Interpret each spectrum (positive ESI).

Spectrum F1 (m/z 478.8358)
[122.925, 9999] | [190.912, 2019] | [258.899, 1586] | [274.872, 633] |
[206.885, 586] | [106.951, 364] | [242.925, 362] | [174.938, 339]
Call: Reads as inorganic or metal-containing ion. tR 1.8 min.

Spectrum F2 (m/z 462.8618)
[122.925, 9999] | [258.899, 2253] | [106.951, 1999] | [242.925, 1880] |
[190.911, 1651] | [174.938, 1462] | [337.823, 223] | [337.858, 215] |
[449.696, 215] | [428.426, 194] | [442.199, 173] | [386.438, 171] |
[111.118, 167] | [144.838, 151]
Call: Reads as inorganic or metal-containing ion. tR 1.8 min.

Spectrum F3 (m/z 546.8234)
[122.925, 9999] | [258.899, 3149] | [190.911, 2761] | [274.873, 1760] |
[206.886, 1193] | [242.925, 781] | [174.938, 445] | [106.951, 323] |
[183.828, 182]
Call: Reads as inorganic or metal-containing ion. tR 1.8 min.

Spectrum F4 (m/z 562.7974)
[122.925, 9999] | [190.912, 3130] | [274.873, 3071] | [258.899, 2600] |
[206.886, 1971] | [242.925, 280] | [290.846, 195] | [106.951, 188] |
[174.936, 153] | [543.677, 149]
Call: Reads as inorganic or metal-containing ion. tR 1.8 min.

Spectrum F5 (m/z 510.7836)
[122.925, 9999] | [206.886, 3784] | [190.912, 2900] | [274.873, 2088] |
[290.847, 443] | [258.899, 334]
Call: Reads as inorganic or metal-containing ion. tR 1.8 min.

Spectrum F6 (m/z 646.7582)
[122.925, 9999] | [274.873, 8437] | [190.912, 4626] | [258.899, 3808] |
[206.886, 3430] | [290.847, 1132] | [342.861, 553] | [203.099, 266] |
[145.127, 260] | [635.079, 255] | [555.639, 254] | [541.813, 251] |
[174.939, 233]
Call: Reads as inorganic or metal-containing ion. tR 1.8 min.

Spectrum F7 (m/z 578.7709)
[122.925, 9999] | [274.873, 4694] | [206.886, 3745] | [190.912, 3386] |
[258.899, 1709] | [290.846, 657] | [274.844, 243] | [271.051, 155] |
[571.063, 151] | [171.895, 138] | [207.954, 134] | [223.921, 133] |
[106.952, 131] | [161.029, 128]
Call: Reads as inorganic or metal-containing ion. tR 1.8 min.

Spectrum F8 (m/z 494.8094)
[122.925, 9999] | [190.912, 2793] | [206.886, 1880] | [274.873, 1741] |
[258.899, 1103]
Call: Reads as inorganic or metal-containing ion. tR 1.8 min.

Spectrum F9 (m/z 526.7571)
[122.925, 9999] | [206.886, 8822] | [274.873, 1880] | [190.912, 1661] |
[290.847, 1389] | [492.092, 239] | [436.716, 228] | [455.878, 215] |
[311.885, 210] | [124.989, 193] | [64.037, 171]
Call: Reads as inorganic or metal-containing ion. tR 1.8 min.

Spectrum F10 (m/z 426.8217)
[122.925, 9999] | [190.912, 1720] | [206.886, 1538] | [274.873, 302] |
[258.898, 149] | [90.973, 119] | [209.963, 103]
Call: Reads as inorganic or metal-containing ion. tR 1.8 min.

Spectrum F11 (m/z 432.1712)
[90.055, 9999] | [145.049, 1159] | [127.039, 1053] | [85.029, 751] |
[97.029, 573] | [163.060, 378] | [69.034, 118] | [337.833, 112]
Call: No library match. Formula candidates: C15H30NO13+ (96% of fragment height). If C15H30NO13+: fragments: 145.049 C6H9O4+, 127.039 C6H7O3+, 97.029 C5H5O2+, 85.029 C4H5O2+. tR 1.8 min.

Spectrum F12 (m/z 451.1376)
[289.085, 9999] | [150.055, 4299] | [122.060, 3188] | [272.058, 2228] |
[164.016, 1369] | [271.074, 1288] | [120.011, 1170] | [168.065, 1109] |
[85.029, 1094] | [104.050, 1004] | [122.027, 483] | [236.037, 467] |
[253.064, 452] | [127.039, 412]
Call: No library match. Formula candidates: C17H27N2O10S+ (100% of fragment height). Losses from the precursor: C6H10O5 to 289.085, C6H12O6 to 271.074. By mass alone: 104.050 C7H6N+, 85.029 C4H5O2+. tR 1.8 min.

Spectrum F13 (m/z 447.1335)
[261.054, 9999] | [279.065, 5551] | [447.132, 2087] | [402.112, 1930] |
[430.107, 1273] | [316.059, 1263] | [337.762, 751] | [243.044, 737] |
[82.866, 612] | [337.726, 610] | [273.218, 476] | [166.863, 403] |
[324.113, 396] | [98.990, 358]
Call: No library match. Formula candidates: C20H23N4O6S+ (75% of fragment height). If C20H23N4O6S+: main product ions: 430.107 C20H20N3O6S+, 402.112 C19H20N3O5S+, 316.059 C11H14N3O6S+. Losses from the precursor: NH3 to 430.107, CH3NO to 402.112. tR 3.3 min.

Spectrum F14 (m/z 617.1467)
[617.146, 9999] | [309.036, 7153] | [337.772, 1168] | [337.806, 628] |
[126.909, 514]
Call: Ion formula probably C27H30NaO15+. tR 3.4 min.
Candidates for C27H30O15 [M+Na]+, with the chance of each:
27% CC1OC(OC2C(Oc3ccc4c(=O)c(-c5ccc(O)c(O)c5O)coc4c3)OC(CO)C(O)C2O)C(O)C(O)C1O
73% not listed
Peak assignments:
617.146 C27H30NaO15+ precursor
309.036 C15H10NaO6+

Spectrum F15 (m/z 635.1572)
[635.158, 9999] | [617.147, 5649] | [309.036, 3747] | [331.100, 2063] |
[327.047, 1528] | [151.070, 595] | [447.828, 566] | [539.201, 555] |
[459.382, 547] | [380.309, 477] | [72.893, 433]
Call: C27H32NaO16+; most likely C27H32O16 as [M+Na]+. No structure assigned. tR 3.5 min.
Peak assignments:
635.158 C27H32NaO16+ precursor
617.147 C27H30NaO15+ loss of H2O
331.100 C12H20NaO9+
327.047 C15H12NaO7+
309.036 C15H10NaO6+

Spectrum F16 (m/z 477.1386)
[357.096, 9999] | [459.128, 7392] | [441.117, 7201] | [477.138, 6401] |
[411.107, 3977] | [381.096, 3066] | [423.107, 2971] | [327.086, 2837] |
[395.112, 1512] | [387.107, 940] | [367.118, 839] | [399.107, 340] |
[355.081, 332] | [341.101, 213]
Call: Tentatively Orientin 7,3'-dimethyl ether, COc1cc(-c2cc(=O)c3c(O)cc(OC)c(C4OC(CO)C(O)C(O)C4O)c3o2)ccc1O or a related isomer (C23H24O11, [M+H]+). tR 3.7 min.
Peak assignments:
477.138 C23H25O11+ precursor
459.128 C23H23O10+ loss of H2O
441.117 C23H21O9+ loss of 2 H2O
423.107 C23H19O8+ loss of 3 H2O
411.107 C22H19O8+ loss of CH6O3
395.112 C22H19O7+ loss of CH6O4
387.107 C20H19O8+ loss of C3H6O3
381.096 C21H17O7+ loss of C2H8O4
367.118 C21H19O6+
357.096 C19H17O7+
327.086 C18H15O6+

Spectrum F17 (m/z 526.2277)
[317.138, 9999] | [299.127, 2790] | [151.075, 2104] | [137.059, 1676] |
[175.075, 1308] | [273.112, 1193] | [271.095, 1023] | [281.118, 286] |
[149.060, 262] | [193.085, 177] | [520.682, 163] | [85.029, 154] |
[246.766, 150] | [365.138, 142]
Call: Tentatively 4,7'-Epoxy-3'-methoxy-4',5,9,9'-lignanetetrol 9'-glucoside, COc1cc(C2Oc3c(O)cc(CCCO)cc3C2COC2OC(CO)C(O)C(O)C2O)ccc1O or a related isomer (C25H32O11, [M+NH4]+). tR 3.8 min.
Candidates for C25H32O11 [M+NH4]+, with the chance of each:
28% 4,7'-Epoxy-3'-methoxy-4',5,9,9'-lignanetetrol 9'-glucoside, COc1cc(C2Oc3c(O)cc(CCCO)cc3C2COC2OC(CO)C(O)C(O)C2O)ccc1O
4% Massonianoside D, COc1cc(C2Oc3c(O)cc(CCCO)cc3C2CO)ccc1OC1OC(CO)C(O)C(O)C1O
68% not listed
Peak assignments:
317.138 C18H21O5+
299.127 C18H19O4+
273.112 C16H17O4+
271.095 C16H15O4+
175.075 C11H11O2+
151.075 C9H11O2+
137.059 C8H9O2+

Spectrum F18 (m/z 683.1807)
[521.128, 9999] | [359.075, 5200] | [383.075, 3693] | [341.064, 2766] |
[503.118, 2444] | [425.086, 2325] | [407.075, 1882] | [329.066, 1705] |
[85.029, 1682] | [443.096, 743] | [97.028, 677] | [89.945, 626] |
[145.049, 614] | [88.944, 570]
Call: Ion formula probably C30H35O18+. tR 4.2 min.
Peak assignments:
521.128 C24H25O13+
503.118 C24H23O12+
443.096 C22H19O10+
425.086 C22H17O9+
383.075 C20H15O8+
359.075 C18H15O8+
341.064 C18H13O7+
329.066 C17H13O7+
145.049 C6H9O4+
97.028 C5H5O2+
85.029 C4H5O2+

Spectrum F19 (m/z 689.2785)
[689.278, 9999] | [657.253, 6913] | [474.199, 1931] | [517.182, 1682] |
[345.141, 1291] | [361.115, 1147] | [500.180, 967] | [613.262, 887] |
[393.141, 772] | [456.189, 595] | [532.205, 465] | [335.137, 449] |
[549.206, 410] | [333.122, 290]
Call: Ion formula probably C34H42N4NaO10+. tR 4.6 min.
Peak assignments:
689.278 C34H42N4NaO10+ precursor
657.253 C33H38N4NaO9+ loss of CH4O
613.262 C32H38N4NaO7+ loss of C2H4O3
532.205 C27H31N3NaO7+
474.199 C25H29N3NaO5+
333.122 C18H18N2NaO3+

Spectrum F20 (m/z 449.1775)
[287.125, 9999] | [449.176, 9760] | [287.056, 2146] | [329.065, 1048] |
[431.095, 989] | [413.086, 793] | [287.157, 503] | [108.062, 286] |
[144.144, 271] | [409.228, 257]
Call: Ion formula probably C21H30NaO9+. A better scan would help confirm this. tR 4.6 min.
Peak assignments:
449.176 C21H30NaO9+ precursor
287.125 C15H20NaO4+

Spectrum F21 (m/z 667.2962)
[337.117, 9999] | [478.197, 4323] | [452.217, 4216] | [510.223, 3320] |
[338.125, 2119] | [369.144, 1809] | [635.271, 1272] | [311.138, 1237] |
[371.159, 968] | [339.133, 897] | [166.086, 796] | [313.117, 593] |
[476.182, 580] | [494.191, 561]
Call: C34H43N4O10+; most likely C34H42N4O10 as [M+H]+. No structure assigned. tR 4.6 min.
Candidates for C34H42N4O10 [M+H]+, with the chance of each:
14% COC(=O)C1C(=O)C2=C(C)C(CC3NC(=O)C(C)=C3CCO)=NC2C1c1[nH]c(CC2NC(=O)C(C(O)CO)=C2C)c(C)c1CCC(=O)O
86% not listed
Peak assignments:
635.271 C33H39N4O9+ loss of CH4O
510.223 C27H32N3O7+
494.191 C26H28N3O7+
478.197 C26H28N3O6+
476.182 C26H26N3O6+
452.217 C25H30N3O5+
371.159 C20H23N2O5+
369.144 C20H21N2O5+
339.133 C19H19N2O4+
338.125 C16H20NO7+
337.117 C19H17N2O4+
313.117 C17H17N2O4+
311.138 C18H19N2O3+
166.086 C9H12NO2+

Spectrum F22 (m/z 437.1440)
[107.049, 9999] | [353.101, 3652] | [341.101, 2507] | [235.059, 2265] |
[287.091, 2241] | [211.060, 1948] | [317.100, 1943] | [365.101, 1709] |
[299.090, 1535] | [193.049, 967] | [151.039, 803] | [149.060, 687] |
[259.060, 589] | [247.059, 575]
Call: [M+H]+ of C21H24O10; probably Nothofagin, O=C(CCc1ccc(O)cc1)c1c(O)cc(O)c(C2OC(CO)C(O)C(O)C2O)c1O or a near isomer. Likely class: Linear 1,3-diarylpropanoids. tR 4.7 min.
Candidates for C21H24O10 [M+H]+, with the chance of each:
47% Nothofagin, O=C(CCc1ccc(O)cc1)c1c(O)cc(O)c(C2OC(CO)C(O)C(O)C2O)c1O
3% Phloridzin, O=C(CCc1ccc(O)cc1)c1c(O)cc(O)cc1OC1OC(CO)C(O)C(O)C1O
50% not listed
Peak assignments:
365.101 C21H17O6+ loss of H8O4
353.101 C20H17O6+ loss of CH8O4
341.101 C19H17O6+ loss of C2H8O4
287.091 C16H15O5+
259.060 C14H11O5+
247.059 C13H11O5+
235.059 C12H11O5+
211.060 C10H11O5+
193.049 C10H9O4+
151.039 C8H7O3+
149.060 C9H9O2+
107.049 C7H7O+

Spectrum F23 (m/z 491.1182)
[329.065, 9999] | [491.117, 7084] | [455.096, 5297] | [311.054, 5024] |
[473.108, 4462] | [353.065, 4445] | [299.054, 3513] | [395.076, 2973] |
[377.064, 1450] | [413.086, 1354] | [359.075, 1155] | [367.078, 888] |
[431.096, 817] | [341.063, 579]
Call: Tentatively CC(=O)OCC1OC(c2c(O)cc(O)c3c(=O)cc(-c4ccc(O)c(O)c4)oc23)C(O)C(O)C1O or a related isomer (C23H22O12, [M+H]+). tR 4.8 min.
Peak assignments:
491.117 C23H23O12+ precursor
473.108 C23H21O11+ loss of H2O
455.096 C23H19O10+ loss of 2 H2O
431.096 C21H19O10+ loss of C2H4O2
413.086 C21H17O9+ loss of C2H6O3
395.076 C21H15O8+ loss of C2H8O4
359.075 C18H15O8+
353.065 C19H13O7+
329.065 C17H13O7+
311.054 C17H11O6+
299.054 C16H11O6+

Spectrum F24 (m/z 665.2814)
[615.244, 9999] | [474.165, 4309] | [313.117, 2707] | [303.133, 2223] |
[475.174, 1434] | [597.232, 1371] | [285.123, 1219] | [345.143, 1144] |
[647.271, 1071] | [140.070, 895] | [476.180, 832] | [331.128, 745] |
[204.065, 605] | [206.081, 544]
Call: Ion formula probably C34H41N4O10+. tR 4.9 min.
Peak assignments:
647.271 C34H39N4O9+ loss of H2O
615.244 C33H35N4O8+ loss of CH6O2
474.165 C26H24N3O6+
331.128 C17H19N2O5+
313.117 C17H17N2O4+
303.133 C16H19N2O4+
285.123 C16H17N2O3+
206.081 C11H12NO3+
204.065 C11H10NO3+
140.070 C7H10NO2+

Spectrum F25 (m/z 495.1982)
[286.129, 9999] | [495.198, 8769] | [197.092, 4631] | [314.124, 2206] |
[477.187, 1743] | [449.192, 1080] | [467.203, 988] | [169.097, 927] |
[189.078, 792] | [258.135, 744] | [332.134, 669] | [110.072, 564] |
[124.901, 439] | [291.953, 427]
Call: Ion formula probably C24H27N6O6+. tR 4.9 min.
Peak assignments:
495.198 C24H27N6O6+ precursor
477.187 C24H25N6O5+ loss of H2O
467.203 C23H27N6O5+ loss of CO
449.192 C23H25N6O4+ loss of CH2O2
332.134 C15H18N5O4+
314.124 C15H16N5O3+
197.092 C9H13N2O3+
189.078 C9H9N4O+
169.097 C8H13N2O2+
110.072 C5H8N3+

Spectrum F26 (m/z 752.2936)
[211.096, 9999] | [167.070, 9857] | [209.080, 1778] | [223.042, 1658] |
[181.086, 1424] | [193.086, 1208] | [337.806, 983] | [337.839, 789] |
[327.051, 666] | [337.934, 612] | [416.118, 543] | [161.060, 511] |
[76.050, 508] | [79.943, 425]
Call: Ion formula probably C36H50NO14S+. tR 4.9 min.
Peak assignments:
327.051 C17H11O7+
223.042 C11H11O3S+
211.096 C11H15O4+
209.080 C11H13O4+
193.086 C11H13O3+
181.086 C10H13O3+
167.070 C9H11O3+
161.060 C10H9O2+

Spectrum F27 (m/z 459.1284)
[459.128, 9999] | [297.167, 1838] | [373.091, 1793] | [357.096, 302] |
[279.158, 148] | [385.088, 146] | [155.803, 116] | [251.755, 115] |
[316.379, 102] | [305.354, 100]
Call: C21H24NaO10+; most likely C21H24O10 as [M+Na]+. No structure assigned. A better scan would help confirm this. tR 5.0 min.
Candidates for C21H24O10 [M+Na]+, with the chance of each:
13% COc1cc(C(=O)OCc2ccc(OC3OC(CO)C(O)C(O)C3O)cc2)ccc1O
5% COc1cc(C(=O)OCc2ccccc2OC2OC(CO)C(O)C(O)C2O)ccc1O
82% not listed
Peak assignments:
459.128 C21H24NaO10+ precursor
385.088 C18H18NaO8+ loss of C3H6O2

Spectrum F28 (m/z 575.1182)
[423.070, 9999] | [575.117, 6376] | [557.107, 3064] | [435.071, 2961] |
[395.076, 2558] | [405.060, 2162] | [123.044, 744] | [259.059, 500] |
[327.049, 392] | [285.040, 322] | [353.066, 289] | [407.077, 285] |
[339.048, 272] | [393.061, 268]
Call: [M+H]+ of C30H22O12; best candidate, uncertain: O=C1Oc2cc(O)c3c(c2C12c1c(O)cc(O)cc1OC2c1ccc(O)c(O)c1)OC(c1ccc(O)c(O)c1)C(O)C3. tR 5.0 min.
Candidates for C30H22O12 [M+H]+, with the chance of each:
52% O=C1Oc2cc(O)c3c(c2C12c1c(O)cc(O)cc1OC2c1ccc(O)c(O)c1)OC(c1ccc(O)c(O)c1)C(O)C3
3% O=C1Oc2c3c(cc(O)c2C12c1c(O)cc(O)cc1OC2c1ccc(O)c(O)c1)OC(c1ccc(O)c(O)c1)C(O)C3
45% not listed
Peak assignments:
575.117 C30H23O12+ precursor
557.107 C30H21O11+ loss of H2O
435.071 C23H15O9+
423.070 C22H15O9+
405.060 C22H13O8+
395.076 C21H15O8+
259.059 C14H11O5+
123.044 C7H7O2+

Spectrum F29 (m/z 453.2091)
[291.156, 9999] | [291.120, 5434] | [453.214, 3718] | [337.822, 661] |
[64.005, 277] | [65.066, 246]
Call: Ion formula probably C21H34NaO9+. tR 5.0 min.
Peak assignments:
453.214 C21H34NaO9+ precursor
291.156 C15H24NaO4+
291.120 C14H20NaO5+

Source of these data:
Source: Ochna multiflora
Instrument: Orbitrap Fusion
Material: flower
Setting: botanical garden, adult live plants
Title: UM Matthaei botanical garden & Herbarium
